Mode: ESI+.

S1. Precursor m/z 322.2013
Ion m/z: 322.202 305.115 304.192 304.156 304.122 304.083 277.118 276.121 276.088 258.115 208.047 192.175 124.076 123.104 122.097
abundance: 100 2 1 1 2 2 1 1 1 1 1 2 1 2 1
Best ion formula, uncertain: C18H28NO4+. This scan alone may not settle the call. RT 146 s.

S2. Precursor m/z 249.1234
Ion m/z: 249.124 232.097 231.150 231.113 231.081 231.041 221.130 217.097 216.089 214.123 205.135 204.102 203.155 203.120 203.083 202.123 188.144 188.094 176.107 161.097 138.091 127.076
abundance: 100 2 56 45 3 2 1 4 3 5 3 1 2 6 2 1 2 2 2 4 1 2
Best ion formula, uncertain: C13H17N2O3+. RT 150 s.

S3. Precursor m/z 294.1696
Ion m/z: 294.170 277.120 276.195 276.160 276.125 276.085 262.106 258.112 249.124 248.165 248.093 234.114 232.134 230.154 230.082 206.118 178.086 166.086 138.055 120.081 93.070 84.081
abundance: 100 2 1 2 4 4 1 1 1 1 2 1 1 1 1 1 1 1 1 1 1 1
Best ion formula, uncertain: C16H24NO4+. RT 150 s.

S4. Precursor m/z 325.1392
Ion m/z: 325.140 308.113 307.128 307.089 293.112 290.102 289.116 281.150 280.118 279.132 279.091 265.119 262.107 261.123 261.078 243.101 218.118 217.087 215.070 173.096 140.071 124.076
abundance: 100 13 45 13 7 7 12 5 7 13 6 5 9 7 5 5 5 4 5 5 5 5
Likely formula C15H20N2O6 ([M+H]+, ion C15H21N2O6+). RT 151 s.

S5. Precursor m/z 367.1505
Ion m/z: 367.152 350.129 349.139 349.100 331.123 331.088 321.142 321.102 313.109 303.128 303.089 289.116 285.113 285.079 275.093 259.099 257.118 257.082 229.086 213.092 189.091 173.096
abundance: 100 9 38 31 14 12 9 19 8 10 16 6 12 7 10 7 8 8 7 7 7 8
Mass differences fit H2O to 349.139. RT 151 s.

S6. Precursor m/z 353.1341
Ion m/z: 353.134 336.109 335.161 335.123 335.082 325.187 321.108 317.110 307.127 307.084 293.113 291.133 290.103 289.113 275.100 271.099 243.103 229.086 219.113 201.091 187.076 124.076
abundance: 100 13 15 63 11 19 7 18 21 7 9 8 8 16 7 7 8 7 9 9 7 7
Best ion formula, uncertain: C16H21N2O7+. RT 152 s.

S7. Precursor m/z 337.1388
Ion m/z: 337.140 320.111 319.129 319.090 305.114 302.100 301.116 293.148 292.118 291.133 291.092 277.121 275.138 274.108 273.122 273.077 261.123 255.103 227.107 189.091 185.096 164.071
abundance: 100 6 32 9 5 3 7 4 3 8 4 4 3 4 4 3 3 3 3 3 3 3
ion: [precursor] - [C16H19N2O5+ (H2O lost)] - [C15H17N2O5+ (CH4O lost)] - - - [C15H18NO5+ (CH3NO lost)] - - - [C15H19N2O3+ (CH2O3 lost)] [C15H16NO4+ (CH5NO2 lost)] [C12H19NO6+•] [C15H13O5+ (CH8N2O lost)] [C14H17N2O3+ (C2H4O3 lost)] - [C15H15O2+] [C12H13O2+] [C13H13O+] [C9H10NO2+]
Likely formula C16H20N2O6 ([M+H]+, ion C16H21N2O6+). RT 152 s.

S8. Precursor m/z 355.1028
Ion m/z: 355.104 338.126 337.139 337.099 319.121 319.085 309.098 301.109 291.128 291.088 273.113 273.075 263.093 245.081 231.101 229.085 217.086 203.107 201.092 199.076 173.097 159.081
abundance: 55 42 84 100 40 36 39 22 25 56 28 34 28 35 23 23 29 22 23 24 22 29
Best ion formula, uncertain: C16H19O9+. This scan alone may not settle the call. RT 153 s.

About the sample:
Source given for the study: environmental samples
MS platform: Q-Exactive
Study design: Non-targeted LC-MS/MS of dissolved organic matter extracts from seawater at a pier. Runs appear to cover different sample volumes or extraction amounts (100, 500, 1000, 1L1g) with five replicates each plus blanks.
Preparation in this study: Dissolved organic matter extracts analysed by untargeted LC-MS/MS on a Q-Exactive instrument.
Material: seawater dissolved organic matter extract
Method: Q-Exactive LC-MS/MS
Dataset: DOM Scripps Pier - 02162016
Accession: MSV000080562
